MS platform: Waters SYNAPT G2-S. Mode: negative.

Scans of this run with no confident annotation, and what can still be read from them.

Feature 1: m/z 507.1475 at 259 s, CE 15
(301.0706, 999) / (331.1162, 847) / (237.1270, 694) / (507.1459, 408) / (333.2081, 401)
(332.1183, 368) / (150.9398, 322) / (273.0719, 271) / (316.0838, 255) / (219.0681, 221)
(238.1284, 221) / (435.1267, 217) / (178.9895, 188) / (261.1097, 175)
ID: C22H28NaO12-; most likely C22H30O12 as [M+Na-2H]-. No structure assigned. This ion alone may not settle the call.
Peak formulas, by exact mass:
  219.0681: C12H11O4-
  261.1097: C13H18NaO4-
  331.1162: C16H20NaO6-
  507.1459: C22H28NaO12- (precursor)

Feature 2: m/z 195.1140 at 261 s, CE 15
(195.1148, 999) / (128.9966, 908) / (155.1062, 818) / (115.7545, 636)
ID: Ion formula probably C10H15N2O2-. A better scan would help confirm this. Much of the strong signal is not assigned to this ion.

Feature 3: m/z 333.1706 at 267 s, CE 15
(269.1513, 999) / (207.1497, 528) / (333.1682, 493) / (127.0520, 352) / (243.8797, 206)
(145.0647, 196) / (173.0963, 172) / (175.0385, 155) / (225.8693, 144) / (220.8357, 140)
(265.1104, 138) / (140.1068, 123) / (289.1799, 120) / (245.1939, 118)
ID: Ion formula probably C19H25O5-. Much of the strong signal is not assigned to this ion.

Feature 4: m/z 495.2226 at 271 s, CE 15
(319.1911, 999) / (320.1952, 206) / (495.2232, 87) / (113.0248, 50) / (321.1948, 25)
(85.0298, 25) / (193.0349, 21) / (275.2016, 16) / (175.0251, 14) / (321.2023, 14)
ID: C25H35O10-; most likely C25H36O10 as [M-H]-. No structure assigned.
Peak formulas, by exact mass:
  113.0248: C5H5O3-
  319.1911: C19H27O4-
  495.2232: C25H35O10- (precursor)

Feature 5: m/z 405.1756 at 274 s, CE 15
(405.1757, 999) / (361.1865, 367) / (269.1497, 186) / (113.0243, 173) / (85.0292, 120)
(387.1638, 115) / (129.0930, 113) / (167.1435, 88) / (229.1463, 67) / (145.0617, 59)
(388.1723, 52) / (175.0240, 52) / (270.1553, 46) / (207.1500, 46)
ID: Ion formula probably C18H29O10-.
Peak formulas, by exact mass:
  85.0292: C4H5O2-
  113.0243: C5H5O3-
  129.0930: C7H13O2-
  167.1435: C11H19O-
  175.0240: C6H7O6-
  229.1463: C12H21O4-
  361.1865: C17H29O8-
  387.1638: C18H27O9-
  405.1757: C18H29O10- (precursor)

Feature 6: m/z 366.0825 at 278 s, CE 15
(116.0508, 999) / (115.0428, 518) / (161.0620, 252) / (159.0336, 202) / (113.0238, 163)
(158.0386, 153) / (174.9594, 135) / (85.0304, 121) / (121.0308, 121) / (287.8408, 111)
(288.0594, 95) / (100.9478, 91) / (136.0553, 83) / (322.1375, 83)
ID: Unassigned.

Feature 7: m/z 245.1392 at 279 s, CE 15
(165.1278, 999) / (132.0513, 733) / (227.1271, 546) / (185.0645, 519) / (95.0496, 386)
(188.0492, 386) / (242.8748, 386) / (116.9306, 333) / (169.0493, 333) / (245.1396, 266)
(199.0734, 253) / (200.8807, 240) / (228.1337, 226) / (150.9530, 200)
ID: Ion formula probably C12H21O5-. Much of the strong signal is not assigned to this ion.

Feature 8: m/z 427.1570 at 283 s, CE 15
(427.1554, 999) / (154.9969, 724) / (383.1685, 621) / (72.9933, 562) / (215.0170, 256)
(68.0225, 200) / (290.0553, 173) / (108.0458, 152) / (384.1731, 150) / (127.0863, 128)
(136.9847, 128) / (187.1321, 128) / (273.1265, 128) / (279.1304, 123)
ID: Ion formula probably C18H28NaO10-. This ion alone may not settle the call.
Peak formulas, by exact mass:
  72.9933: C2HO3-
  136.9847: C4H2NaO4-
  154.9969: C4H4NaO5-
  215.0170: C6H8NaO7-
  383.1685: C17H28NaO8-
  427.1554: C18H28NaO10- (precursor)
